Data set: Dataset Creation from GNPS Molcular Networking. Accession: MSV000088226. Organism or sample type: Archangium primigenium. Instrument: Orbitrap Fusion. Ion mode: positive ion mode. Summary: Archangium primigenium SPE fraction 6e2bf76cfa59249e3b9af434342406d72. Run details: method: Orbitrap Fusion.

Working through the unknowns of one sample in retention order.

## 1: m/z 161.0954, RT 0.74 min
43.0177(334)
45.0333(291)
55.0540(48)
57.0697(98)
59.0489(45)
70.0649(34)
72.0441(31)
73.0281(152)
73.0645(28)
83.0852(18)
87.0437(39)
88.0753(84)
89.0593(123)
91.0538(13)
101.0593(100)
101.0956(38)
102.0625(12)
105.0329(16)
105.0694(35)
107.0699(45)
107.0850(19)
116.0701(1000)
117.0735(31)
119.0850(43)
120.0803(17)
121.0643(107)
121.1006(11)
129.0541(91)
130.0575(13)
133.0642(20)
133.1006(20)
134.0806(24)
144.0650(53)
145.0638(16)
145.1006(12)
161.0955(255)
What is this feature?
Best ion formula, uncertain: C11H13O+. The call may need more than this one scan. Much of the strong signal is not assigned to this ion.

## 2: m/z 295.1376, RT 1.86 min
57.0334(35)
57.0697(57) <C4H9+>
59.0490(339) <C3H7O+>
60.0442(21)
69.0696(34)
71.0853(27)
73.0282(1000) <C3H5O2+>
74.0316(32)
81.0695(24)
83.0852(31)
87.0437(306) <C4H7O2+>
89.0594(329) <C4H9O2+>
91.0571(38)
95.0850(49) <C7H11+>
97.1010(24)
99.0803(21)
101.0593(261) <C5H9O2+>
102.0626(80)
103.0750(47) <C5H11O2+>
107.0852(20)
109.1008(30)
115.0749(52) <C6H11O2+>
117.0543(19)
117.0907(39)
121.1010(17)
123.1167(30)
133.0855(192)
161.0957(82) <C11H13O+>
162.0991(17)
167.0693(19)
203.1060(41)
221.1163(32)
225.0423(72)
226.0419(23)
239.1479(32)
277.1788(23)
Identity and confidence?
Ion C12H23O8+, likely [M+H]+ of C12H22O8; structure open. (p = 0.87)

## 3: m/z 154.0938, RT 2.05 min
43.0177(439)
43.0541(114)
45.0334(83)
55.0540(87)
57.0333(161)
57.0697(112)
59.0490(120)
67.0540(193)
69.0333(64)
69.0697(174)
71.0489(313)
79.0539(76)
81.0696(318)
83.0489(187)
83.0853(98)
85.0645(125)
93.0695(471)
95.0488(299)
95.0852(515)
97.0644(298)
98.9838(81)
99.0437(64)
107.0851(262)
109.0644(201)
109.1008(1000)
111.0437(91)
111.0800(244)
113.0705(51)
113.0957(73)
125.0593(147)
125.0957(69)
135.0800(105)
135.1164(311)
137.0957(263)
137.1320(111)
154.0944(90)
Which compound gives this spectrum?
Ion C9H13O2+, likely [M+H]+ of C9H12O2; structure open. The selected precursor is its M+1 isotope peak. (p = 0.78)

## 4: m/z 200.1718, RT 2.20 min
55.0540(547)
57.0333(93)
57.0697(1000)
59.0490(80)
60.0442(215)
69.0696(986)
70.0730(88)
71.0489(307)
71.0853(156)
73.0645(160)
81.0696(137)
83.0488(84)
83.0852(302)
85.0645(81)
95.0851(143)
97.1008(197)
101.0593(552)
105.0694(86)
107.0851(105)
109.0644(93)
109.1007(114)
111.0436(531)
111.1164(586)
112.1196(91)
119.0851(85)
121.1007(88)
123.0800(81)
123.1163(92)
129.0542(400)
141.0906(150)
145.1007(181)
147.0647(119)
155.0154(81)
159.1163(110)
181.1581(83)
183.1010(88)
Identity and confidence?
Unknown.

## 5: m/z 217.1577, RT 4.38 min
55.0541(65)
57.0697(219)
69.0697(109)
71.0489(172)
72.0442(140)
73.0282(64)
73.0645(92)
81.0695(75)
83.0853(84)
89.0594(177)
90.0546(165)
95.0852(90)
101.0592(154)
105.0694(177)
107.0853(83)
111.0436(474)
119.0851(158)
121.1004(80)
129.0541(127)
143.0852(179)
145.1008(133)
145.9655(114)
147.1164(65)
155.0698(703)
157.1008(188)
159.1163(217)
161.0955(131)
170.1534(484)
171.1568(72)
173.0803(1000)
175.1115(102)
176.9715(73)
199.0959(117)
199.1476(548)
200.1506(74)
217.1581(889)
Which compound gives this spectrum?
Best ion formula, uncertain: C15H21O+.

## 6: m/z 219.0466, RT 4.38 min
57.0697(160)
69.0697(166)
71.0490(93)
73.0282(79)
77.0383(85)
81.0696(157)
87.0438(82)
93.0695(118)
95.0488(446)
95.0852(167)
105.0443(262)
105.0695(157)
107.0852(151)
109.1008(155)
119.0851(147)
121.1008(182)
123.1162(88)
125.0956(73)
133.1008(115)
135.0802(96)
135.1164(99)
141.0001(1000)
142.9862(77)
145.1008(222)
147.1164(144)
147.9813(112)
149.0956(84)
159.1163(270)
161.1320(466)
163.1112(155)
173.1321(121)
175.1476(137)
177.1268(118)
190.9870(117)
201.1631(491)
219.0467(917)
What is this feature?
Diphenylsulfone, O=S(=O)(c1ccccc1)c1ccccc1; C12H10O2S, [M+H]+. No standard was run.

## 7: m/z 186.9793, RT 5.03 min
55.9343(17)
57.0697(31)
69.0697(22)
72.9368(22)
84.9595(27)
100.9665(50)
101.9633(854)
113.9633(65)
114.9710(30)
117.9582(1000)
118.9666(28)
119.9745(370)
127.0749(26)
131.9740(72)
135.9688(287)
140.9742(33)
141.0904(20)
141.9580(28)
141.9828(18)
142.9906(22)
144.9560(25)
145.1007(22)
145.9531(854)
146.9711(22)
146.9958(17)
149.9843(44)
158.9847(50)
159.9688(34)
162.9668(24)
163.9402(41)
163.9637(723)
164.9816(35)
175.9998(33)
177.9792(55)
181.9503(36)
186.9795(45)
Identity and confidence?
Likely inorganic or metal-containing ion. (p = 0.80)

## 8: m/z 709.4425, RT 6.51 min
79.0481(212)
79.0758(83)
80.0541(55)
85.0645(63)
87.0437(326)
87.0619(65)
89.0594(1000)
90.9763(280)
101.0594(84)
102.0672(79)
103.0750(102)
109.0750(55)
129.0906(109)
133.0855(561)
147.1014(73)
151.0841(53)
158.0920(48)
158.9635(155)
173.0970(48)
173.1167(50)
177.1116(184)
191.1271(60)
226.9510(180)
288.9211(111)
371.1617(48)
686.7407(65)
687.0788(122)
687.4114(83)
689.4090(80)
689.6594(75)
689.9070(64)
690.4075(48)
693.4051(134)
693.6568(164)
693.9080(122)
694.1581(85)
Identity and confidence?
Small ions: 173.1167 C9H17O3+, 147.1014 C7H15O3+, 129.0906 C7H13O2+, 103.0750 C5H11O2+, 101.0594 C5H9O2+, 89.0594 C4H9O2+, 87.0437 C4H7O2+, 85.0645 C5H9O+. Commonly read as 89.0594 (polyethylene glycol unit), though other structures fit.

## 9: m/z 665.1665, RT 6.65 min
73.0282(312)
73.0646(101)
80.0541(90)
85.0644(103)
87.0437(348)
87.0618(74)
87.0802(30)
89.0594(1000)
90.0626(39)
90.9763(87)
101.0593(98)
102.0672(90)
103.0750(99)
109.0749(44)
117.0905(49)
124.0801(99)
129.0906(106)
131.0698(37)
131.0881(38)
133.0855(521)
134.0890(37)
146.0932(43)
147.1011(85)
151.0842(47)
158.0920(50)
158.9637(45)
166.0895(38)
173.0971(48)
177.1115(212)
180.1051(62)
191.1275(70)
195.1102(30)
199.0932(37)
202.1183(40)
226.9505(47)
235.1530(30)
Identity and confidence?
Small ions: 147.1011 C7H15O3+, 129.0906 C7H13O2+, 103.0750 C5H11O2+, 101.0593 C5H9O2+, 89.0594 C4H9O2+, 87.0437 C4H7O2+, 85.0644 C5H9O+, 73.0646 C4H9O+, 73.0282 C3H5O2+. Commonly read as 89.0594 (polyethylene glycol unit), though other structures fit.

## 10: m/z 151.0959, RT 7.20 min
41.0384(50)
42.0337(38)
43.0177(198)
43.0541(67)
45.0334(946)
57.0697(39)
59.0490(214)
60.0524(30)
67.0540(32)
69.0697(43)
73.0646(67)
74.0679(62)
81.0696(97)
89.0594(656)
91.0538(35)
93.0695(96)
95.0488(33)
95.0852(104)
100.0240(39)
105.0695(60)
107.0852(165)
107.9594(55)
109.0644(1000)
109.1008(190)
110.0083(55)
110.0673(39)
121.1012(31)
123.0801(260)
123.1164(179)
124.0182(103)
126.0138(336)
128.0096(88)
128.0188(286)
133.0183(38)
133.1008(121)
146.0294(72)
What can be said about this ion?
Ion C6H15O4+, likely [M+H]+ of C6H14O4; structure open.

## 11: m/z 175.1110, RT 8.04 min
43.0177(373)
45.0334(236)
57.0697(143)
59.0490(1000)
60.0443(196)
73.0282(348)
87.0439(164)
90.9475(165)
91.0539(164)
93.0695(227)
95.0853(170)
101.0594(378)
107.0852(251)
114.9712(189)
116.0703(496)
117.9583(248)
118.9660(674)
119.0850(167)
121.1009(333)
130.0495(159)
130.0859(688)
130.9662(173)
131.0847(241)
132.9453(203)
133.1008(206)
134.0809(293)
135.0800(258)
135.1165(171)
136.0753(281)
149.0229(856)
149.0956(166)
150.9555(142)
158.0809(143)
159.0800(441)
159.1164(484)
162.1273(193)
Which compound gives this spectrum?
Best ion formula, uncertain: C12H15O+. Much of the strong signal is not assigned to this ion.

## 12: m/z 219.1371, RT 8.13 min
69.0697(122) <C5H9+>
71.0489(129) <C4H7O+>
73.0282(188) <C3H5O2+>
77.0383(107) <C6H5+>
81.0696(129) <C6H9+>
84.9595(127)
87.0438(118) <C4H7O2+>
93.0696(90) <C7H9+>
95.0488(386) <C6H7O+>
95.0852(185) <C7H11+>
105.0444(324)
105.0695(192) <C8H9+>
107.0853(131) <C8H11+>
109.1008(146) <C8H13+>
119.0851(198) <C9H11+>
121.1008(145) <C9H13+>
123.1165(86) <C9H15+>
133.1008(115)
135.0801(120) <C9H11O+>
135.1165(154) <C10H15+>
141.0001(1000)
145.1009(260) <C11H13+>
147.1166(115) <C11H15+>
149.0956(90) <C10H13O+>
159.1164(276) <C12H15+>
159.9925(110)
161.1320(520) <C12H17+>
163.1113(157) <C11H15O+>
173.1321(105) <C13H17+>
174.0755(129)
175.1476(152) <C13H19+>
177.1271(111) <C12H17O+>
190.9872(141)
191.1789(108)
201.1633(553)
219.1375(234) <C14H19O2+ (precursor)>
Best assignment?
Ion C14H19O2+, likely [M+H]+ of C14H18O2; structure open. (p = 0.78)

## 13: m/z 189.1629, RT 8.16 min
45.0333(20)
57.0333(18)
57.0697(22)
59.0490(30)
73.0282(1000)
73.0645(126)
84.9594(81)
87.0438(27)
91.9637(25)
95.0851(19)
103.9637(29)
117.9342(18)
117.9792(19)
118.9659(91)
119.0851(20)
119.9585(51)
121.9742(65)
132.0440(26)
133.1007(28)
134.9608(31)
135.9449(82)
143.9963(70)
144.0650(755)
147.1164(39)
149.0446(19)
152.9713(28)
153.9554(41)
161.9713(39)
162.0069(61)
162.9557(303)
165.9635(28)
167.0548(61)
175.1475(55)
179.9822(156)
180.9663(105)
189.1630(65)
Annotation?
Best ion formula, uncertain: C14H21+. The call may need more than this one scan. Much of the strong signal is not assigned to this ion.

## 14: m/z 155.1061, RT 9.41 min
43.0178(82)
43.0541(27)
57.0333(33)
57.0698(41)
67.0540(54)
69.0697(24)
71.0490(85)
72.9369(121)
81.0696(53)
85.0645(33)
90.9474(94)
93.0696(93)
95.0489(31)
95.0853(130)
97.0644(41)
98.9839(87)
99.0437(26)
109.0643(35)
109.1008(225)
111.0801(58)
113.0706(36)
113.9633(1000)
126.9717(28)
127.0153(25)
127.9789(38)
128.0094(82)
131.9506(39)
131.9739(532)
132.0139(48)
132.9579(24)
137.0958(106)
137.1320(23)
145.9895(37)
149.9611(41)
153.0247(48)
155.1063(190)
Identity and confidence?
Ion C9H15O2+, likely [M+H]+ of C9H14O2; structure open. Much of the strong signal is not assigned to this ion.

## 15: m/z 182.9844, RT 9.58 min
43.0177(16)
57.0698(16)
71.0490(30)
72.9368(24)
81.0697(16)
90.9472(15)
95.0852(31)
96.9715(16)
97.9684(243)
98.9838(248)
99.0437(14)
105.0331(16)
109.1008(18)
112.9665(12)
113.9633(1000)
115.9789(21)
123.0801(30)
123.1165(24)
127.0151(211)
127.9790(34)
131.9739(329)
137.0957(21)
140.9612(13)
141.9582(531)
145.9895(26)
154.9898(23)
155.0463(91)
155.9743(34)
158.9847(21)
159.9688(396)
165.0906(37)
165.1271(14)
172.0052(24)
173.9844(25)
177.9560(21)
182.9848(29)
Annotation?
Probably not a sample metabolite as such: iron adduct ion, FeC5H7N2O2+. (p = 0.93)

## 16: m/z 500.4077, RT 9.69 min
59.0490(337) <C3H7O+>
69.0697(96) <C5H9+>
71.0489(53) <C4H7O+>
73.0282(287) <C3H5O2+>
80.0542(94)
81.0696(110) <C6H9+>
87.0438(206) <C4H7O2+>
87.0620(141)
89.0594(1000)
93.0697(74) <C7H9+>
95.0852(78) <C7H11+>
101.0593(99) <C5H9O2+>
102.0673(101)
103.0750(115) <C5H11O2+>
105.0696(71) <C8H9+>
107.0853(72) <C8H11+>
109.0752(52)
109.1008(91) <C8H13+>
111.1166(48) <C8H15+>
119.0851(90) <C9H11+>
121.1007(68) <C9H13+>
124.0802(86)
129.0909(47) <C7H13O2+>
131.0699(46) <C6H11O3+>
133.0854(474)
135.1163(49) <C10H15+>
143.1061(49) <C8H15O2+>
145.1004(54) <C11H13+>
147.1165(66) <C11H15+>
151.1116(51) <C10H15O+>
159.1165(53) <C12H15+>
161.1323(56) <C12H17+>
167.0550(66)
177.1116(121)
203.1786(49) <C15H23+>
299.0611(74)
What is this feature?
Ion C32H54NO3+, likely [M+NH4]+ of C32H50O3; structure open. (p = 0.86)
